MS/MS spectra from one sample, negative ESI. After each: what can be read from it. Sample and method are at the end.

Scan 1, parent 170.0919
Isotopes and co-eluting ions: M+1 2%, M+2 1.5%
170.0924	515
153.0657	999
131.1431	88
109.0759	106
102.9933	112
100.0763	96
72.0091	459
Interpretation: Precursor loses NH3 to 153.0657. Retention 6.3 min. Collision energy 77.

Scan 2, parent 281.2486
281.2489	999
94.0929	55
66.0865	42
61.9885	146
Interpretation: The ion is C18H33O2-. The spectrum may be mixed. Retention 6.3 min. Collision energy 77.

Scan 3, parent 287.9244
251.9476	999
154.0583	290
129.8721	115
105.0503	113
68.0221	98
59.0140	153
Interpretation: Precursor loses HCl to 251.9476. Retention 6.3 min. Collision energy 77.

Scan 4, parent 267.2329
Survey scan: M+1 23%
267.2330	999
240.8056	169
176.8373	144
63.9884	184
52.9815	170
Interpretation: Best ion formula, uncertain: C17H31O2-. Retention 6.4 min. Collision energy 77.

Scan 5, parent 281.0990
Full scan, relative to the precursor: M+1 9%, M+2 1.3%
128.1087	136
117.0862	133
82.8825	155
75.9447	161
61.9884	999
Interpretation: Best ion formula, uncertain: C9H17N2O8-. Retention 6.3 min. Collision energy 77.

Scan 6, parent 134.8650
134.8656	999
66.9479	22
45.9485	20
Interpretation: Likely inorganic or metal-containing ion. This scan alone may not settle the call. The spectrum may be mixed. Retention 6.4 min. Collision energy 77.

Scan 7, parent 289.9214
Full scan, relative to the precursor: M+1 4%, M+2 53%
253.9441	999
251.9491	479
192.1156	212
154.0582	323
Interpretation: Likely inorganic or metal-containing ion. Retention 6.3 min. Collision energy 77.

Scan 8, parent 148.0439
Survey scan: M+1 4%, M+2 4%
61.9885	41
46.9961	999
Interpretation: Tentatively Methionine, CSCCC(N)C(=O)O (C5H11NO2S, [M-H]-). This scan alone may not settle the call. Retention 6.3 min. Collision energy 77.
Structure candidates for C5H11NO2S [M-H]-, most likely first: 0.67 Methionine, CSCCC(N)C(=O)O; 0.33 not listed

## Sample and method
Acquired on: Thermo Orbitrap Exploris 240
Run type: pooled QC
Run details: material: Bacterial cells
Study: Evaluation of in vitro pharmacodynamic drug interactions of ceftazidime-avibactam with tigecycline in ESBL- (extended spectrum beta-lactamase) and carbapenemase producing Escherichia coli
